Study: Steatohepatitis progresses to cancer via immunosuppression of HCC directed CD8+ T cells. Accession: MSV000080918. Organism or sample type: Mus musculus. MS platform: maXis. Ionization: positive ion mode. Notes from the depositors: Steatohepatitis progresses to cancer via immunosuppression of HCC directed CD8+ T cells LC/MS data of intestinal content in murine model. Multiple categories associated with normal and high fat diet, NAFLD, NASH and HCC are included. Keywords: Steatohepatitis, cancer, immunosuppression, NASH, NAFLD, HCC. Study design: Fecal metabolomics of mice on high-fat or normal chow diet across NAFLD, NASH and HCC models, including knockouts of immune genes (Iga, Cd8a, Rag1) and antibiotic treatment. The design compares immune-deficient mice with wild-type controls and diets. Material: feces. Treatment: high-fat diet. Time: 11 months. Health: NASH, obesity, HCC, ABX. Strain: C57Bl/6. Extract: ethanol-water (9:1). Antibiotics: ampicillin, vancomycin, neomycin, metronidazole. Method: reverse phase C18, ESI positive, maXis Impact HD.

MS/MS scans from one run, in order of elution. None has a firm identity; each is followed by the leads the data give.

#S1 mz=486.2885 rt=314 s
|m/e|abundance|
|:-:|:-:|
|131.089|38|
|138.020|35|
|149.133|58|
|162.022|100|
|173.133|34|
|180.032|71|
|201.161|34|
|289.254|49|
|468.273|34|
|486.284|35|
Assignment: Best ion formula, uncertain: C25H44NO6S+.

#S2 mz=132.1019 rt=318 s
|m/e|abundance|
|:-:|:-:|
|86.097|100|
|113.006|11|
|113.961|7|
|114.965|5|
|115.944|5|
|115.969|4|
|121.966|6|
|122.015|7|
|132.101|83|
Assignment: Ion C6H14NO2+, likely [M+H]+ of C6H13NO2; structure open. Class: Carboxylic acids and derivatives. This scan alone may not settle the call.
Ranked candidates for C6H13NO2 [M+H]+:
  Isoleucine, CCC(C)C(N)C(=O)O (0.30)
  Leucine, CC(C)CC(N)C(=O)O (0.04)
  none of these (0.66)
Annotated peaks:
  m/z 86.097 C5H12N+ (CH2O2 lost)
  m/z 132.101 precursor

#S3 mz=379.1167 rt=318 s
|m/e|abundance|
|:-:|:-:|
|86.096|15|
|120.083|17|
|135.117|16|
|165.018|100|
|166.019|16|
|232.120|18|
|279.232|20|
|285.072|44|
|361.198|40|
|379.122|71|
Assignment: By mass alone: 135.117 C10H15+, 86.096 C5H12N+. Possible markers: 86.096 (leucine or isoleucine immonium).

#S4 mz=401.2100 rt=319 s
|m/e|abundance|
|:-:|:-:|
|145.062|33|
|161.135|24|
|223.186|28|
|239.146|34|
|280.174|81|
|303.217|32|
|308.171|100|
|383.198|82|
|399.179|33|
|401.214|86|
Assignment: Tentative formulas, best first: C19H33N2O5S+, score 0.18.

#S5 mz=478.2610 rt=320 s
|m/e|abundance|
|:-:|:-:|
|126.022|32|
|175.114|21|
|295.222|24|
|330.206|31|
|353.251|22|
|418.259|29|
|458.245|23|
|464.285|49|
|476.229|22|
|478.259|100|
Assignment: Best ion formula, uncertain: C26H40NO5S+. This scan alone may not settle the call.

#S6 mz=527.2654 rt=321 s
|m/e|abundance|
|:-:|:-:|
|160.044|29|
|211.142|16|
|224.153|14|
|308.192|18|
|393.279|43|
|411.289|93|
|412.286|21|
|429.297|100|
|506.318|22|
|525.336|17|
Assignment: Ion formula C27H43O8S+; adduct and structure open. This scan alone may not settle the call.

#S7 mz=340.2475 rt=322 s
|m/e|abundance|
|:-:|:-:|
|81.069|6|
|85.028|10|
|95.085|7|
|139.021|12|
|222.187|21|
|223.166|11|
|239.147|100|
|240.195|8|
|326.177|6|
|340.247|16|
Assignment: Best ion formula, uncertain: C19H34NO4+. Much of the strong signal is not assigned to this ion.

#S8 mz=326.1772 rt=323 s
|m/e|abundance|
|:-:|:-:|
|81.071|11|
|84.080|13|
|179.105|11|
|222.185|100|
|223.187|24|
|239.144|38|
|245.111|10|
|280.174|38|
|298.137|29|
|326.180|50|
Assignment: Best ion formula, uncertain: C17H28NO3S+. This ion alone may not settle the call.

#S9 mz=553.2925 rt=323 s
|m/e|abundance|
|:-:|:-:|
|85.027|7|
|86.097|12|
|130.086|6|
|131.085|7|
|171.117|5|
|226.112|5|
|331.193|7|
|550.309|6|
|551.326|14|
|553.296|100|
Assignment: By mass alone: 171.117 C13H15+, 131.085 C10H11+, 86.097 C5H12N+. Possible markers: 86.097 (leucine or isoleucine immonium).

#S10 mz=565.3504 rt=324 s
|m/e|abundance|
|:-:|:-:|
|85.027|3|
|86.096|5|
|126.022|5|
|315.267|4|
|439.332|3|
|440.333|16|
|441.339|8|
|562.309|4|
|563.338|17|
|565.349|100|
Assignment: Ion C27H53N2O8S+, likely [M+H]+ of C27H52N2O8S; structure open. This scan alone may not settle the call.
Ranked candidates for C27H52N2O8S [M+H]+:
  C[N+](C)(C)CC(CC(=O)[O-])OC(=O)CCCCCCCCCCCCCCCCC(=O)NCCS(=O)(=O)O (in silico) (0.18)
  none of these (0.82)
Annotated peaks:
  m/z 86.096 C5H12N+
  m/z 126.022 C2H8NO3S+
  m/z 441.339 C26H49O3S+
  m/z 565.349 precursor

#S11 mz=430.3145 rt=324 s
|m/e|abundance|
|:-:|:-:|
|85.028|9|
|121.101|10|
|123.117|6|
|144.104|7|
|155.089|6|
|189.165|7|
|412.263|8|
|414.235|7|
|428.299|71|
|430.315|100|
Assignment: Best ion formula, uncertain: C23H44NO6+. This scan alone may not settle the call.

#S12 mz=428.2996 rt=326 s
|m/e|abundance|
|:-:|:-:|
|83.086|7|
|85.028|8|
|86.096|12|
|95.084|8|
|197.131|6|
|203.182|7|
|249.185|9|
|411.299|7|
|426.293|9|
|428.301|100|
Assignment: Best ion formula, uncertain: C23H42NO6+. This scan alone may not settle the call.

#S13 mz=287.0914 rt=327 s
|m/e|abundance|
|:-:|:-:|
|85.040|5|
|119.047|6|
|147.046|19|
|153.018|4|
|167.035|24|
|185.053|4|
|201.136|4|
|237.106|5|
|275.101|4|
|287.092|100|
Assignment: Tentatively Sakuranetin, COc1cc(O)c2c(c1)OC(c1ccc(O)cc1)CC2=O or a related isomer (C16H14O5, [M+H]+).

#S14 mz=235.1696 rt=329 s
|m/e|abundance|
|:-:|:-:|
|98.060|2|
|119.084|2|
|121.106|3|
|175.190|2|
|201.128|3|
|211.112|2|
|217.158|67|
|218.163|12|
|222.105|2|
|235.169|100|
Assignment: Ion formula C15H23O2+; adduct and structure open. This scan alone may not settle the call.
Annotated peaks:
  m/z 201.128 C14H17O+ (CH6O lost)
  m/z 217.158 C15H21O+ (H2O lost)
  m/z 235.169 precursor

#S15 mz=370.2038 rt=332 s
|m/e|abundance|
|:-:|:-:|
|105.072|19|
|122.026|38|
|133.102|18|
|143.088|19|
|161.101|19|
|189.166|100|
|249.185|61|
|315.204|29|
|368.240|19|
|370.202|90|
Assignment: Not annotated.

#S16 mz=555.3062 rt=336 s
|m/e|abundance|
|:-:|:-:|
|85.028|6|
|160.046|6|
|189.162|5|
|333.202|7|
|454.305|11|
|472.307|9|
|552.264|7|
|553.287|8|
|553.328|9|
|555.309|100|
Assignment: By mass alone: 85.028 C4H5O2+.

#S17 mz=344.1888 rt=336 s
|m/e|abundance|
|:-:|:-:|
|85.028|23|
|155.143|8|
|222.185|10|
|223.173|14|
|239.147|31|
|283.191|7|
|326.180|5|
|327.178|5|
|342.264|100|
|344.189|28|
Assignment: Best ion formula, uncertain: C17H30NO4S+. This scan alone may not settle the call.

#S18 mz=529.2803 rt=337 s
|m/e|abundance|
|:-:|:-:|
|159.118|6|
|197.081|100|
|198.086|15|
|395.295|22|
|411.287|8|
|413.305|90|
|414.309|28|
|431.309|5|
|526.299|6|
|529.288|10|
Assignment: Best ion formula, uncertain: C27H45O8S+. This scan alone may not settle the call.

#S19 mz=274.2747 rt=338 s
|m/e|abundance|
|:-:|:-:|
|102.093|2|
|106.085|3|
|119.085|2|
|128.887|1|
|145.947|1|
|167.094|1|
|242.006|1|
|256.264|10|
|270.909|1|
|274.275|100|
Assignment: Ion formula C16H36NO2+; adduct and structure open.

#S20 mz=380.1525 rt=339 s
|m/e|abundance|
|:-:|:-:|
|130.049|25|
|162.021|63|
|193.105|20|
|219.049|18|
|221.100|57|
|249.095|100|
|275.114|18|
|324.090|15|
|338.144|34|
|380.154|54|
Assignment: Mass differences fit C4H8 to 324.090. By mass alone: 130.049 C5H8NO3+.

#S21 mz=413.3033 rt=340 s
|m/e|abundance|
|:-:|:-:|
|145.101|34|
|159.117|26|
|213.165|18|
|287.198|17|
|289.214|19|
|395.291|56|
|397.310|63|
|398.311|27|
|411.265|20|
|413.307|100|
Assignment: Mass differences fit H2O to 395.291. By mass alone: 159.117 C12H15+, 145.101 C11H13+.

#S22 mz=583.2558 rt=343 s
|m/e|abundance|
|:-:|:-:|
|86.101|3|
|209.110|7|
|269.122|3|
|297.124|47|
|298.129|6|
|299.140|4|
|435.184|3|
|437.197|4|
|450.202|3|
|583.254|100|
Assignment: Ion C33H35N4O6+, likely [M+H]+ of C33H34N4O6; structure open.
Ranked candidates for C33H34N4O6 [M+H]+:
  C=CC1=C(C)C(=O)NC1=Cc1[nH]c(Cc2[nH]c3c(c2CCC(=O)O)C(C)C2=C(C=C)C(=O)NC2=C3)c(CCC(=O)O)c1C (0.16)
  C=C=c1c(C)c(O)[nH]c1=C=c1[nH]c(=Cc2[nH]c(C=c3[nH]c(O)c(C)c3=C=C)c(CCC(=O)O)c2C)c(C)c1CCC(=O)O (0.03)
  none of these (0.81)
Annotated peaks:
  m/z 297.124 C17H17N2O3+
  m/z 299.140 C17H19N2O3+
  m/z 437.197 C27H25N4O2+
  m/z 450.202 C25H28N3O5+
  m/z 583.254 precursor

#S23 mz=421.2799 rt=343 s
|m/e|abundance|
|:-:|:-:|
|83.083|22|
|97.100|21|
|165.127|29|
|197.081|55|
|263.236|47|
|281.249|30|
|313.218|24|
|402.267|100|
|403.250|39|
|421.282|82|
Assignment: Ion C21H42NO5S+, likely [M+H]+ of C21H41NO5S; structure open. What was isolated is the M+1 isotope of that ion.

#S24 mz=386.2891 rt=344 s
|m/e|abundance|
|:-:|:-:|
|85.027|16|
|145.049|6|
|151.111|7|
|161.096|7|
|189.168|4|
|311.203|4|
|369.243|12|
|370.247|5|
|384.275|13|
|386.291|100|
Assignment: Best ion formula, uncertain: C21H40NO5+. This scan alone may not settle the call.

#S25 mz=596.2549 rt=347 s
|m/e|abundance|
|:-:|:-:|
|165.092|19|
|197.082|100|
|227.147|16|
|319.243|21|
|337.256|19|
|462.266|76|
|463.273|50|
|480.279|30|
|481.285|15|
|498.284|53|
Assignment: Ion C26H46NO10S2+, likely [M+H]+ of C26H45NO10S2; structure open.
Ranked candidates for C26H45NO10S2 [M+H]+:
  3-Sulfocholyltaurine, CC(CCC(=O)NCCS(=O)(=O)O)C1CCC2C3C(O)CC4CC(OS(=O)(=O)O)CCC4(C)C3CC(O)C12C (0.20)
  CC(CCC(=O)NCCS(=O)(=O)O)C1CCC2C3C(OS(=O)(=O)O)CC4CC(O)CCC4(C)C3CC(O)C12C (0.10)
  CC(CCC(=O)NCCS(=O)(=O)O)C1CCC2C3C(OS(=O)(=O)O)C(O)C4CC(O)CCC4(C)C3CCC12C (0.05)
  none of these (0.65)
Annotated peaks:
  m/z 197.082 C10H13O4+
  m/z 227.147 C13H23OS+
  m/z 319.243 C24H31+
  m/z 337.256 C21H37OS+
  m/z 463.273 C23H43O7S+
  m/z 481.285 C23H45O8S+

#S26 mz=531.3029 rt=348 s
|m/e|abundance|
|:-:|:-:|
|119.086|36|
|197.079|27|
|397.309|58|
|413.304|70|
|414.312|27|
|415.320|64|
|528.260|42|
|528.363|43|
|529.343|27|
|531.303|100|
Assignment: By mass alone: 119.086 C9H11+.

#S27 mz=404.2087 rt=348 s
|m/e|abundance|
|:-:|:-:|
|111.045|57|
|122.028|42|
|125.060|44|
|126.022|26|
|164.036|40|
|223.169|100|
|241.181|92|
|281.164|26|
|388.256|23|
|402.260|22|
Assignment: Best ion formula, uncertain: C19H34NO6S+. This scan alone may not settle the call.

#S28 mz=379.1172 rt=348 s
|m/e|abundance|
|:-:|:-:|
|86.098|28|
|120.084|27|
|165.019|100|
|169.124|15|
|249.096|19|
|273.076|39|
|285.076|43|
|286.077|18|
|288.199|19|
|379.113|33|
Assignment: No confident match or formula.

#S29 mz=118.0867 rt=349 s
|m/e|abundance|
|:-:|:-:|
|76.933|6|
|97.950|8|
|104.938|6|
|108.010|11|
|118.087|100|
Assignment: Best ion formula, uncertain: C5H12NO2+.

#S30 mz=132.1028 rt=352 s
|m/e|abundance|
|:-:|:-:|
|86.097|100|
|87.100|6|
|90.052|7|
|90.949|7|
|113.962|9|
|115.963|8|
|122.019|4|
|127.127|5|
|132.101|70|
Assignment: Mass differences fit CH2O2 to 86.097. By mass alone: 86.097 C5H12N+. Possible markers: 86.097 (leucine or isoleucine immonium).

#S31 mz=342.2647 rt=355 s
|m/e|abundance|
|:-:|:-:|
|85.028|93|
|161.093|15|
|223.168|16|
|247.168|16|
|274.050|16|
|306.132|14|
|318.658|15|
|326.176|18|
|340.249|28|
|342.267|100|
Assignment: By mass alone: 85.028 C4H5O2+. Tentative formulas, best first: C19H36NO4+, score 0.30.

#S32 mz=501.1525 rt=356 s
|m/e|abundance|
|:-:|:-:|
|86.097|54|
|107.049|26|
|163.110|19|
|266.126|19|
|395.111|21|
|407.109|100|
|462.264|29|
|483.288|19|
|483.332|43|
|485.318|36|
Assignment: By mass alone: 86.097 C5H12N+. Possible markers: 86.097 (leucine or isoleucine immonium).

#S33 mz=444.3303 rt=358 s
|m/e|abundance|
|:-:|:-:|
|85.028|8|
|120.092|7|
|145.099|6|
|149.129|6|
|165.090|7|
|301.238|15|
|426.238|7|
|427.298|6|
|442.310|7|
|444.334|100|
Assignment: By mass alone: 85.028 C4H5O2+.

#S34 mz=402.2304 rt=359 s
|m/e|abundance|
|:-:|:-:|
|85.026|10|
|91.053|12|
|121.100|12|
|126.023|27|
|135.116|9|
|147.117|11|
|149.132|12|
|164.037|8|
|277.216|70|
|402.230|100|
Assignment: Best ion formula, uncertain: C20H36NO5S+.
Annotated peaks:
  m/z 135.116 C10H15+
  m/z 147.117 C11H15+
  m/z 149.132 C11H17+
  m/z 164.037 C5H10NO3S+
  m/z 277.216 C18H29O2+
  m/z 402.230 precursor
